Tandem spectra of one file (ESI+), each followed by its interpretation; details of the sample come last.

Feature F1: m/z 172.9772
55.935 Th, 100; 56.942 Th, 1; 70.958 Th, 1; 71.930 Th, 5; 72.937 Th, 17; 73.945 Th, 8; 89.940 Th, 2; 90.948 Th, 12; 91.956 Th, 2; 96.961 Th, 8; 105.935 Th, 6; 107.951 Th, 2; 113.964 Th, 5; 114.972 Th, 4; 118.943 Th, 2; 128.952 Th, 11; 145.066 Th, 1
Likely inorganic or metal-containing ion. Eluted at 7.5 min.

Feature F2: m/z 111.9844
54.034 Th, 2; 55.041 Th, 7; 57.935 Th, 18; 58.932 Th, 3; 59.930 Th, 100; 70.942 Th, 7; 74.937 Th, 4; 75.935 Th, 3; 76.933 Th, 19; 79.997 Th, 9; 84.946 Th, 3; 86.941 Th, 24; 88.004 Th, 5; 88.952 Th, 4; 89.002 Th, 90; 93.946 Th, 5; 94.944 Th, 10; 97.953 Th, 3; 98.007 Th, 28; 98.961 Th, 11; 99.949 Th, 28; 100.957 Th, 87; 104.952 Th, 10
Likely inorganic or metal-containing ion. Eluted at 7.5 min.

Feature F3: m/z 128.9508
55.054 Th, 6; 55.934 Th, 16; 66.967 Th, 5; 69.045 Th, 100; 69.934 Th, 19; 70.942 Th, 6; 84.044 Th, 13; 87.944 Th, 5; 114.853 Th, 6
Best ion formula, uncertain: C2H3Cl2O2+. The call may need more than this one scan. Much of the strong signal is not assigned to this ion. Eluted at 7.6 min.

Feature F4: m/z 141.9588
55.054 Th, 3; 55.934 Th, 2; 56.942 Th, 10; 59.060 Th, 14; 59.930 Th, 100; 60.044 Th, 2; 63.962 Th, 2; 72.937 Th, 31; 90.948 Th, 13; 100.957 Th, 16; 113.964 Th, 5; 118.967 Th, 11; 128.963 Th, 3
Likely inorganic or metal-containing ion. Eluted at 7.6 min.

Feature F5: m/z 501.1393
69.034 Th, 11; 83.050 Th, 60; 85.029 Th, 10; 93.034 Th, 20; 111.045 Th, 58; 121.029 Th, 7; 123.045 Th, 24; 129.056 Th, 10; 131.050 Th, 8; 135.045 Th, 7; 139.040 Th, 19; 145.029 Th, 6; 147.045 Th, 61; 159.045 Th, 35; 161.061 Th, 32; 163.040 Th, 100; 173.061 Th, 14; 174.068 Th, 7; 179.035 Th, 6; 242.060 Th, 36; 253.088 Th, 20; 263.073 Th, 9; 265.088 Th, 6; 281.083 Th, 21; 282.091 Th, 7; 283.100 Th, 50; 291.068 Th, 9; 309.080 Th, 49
Fragments with one fitting formula: 83.050 C5H7O+, 69.034 C4H5O+. Eluted at 7.6 min.

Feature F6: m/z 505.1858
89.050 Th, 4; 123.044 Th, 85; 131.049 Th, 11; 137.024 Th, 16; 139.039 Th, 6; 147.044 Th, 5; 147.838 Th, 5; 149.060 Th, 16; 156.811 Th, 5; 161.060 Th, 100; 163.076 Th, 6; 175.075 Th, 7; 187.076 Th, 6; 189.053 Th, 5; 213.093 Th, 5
Formula candidates: C29H29O8+ (79% of fragment height). The first would be C29H28O8 as [M+H]+. Under C29H29O8+: assigned ions: 187.076 C12H11O2+, 175.075 C11H11O2+, 163.076 C10H11O2+, 161.060 C10H9O2+, 149.060 C9H9O2+, 147.044 C9H7O2+, 139.039 C7H7O3+, 137.024 C7H5O3+, 131.049 C9H7O+, 123.044 C7H7O2+. Eluted at 7.6 min.

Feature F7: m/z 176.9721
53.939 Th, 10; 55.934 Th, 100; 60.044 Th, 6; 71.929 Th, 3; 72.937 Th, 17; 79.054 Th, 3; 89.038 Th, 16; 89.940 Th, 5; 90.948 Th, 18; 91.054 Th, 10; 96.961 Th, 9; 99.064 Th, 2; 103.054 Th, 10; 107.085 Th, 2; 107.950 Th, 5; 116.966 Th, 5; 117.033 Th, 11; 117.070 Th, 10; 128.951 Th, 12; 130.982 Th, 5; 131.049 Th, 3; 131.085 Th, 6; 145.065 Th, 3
Likely inorganic or metal-containing ion. Eluted at 7.6 min.

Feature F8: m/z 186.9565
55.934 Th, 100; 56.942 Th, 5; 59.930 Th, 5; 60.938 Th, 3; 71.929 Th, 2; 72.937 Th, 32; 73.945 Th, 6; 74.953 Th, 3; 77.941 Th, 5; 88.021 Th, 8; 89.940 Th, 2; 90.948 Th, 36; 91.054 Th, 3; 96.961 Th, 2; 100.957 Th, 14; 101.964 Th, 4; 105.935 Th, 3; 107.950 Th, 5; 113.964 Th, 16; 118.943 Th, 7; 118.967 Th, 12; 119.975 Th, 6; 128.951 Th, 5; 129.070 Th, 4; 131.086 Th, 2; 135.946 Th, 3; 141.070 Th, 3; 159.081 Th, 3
Likely inorganic or metal-containing ion. Eluted at 7.6 min.

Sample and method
Source: Piper
Acquired on: Orbitrap ID-X
Preparation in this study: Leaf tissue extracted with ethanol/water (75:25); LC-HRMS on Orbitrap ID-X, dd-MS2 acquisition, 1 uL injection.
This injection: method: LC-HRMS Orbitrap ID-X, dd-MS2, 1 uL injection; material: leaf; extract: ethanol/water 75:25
Title: Piper Plants LC-HRMS Screening
Repository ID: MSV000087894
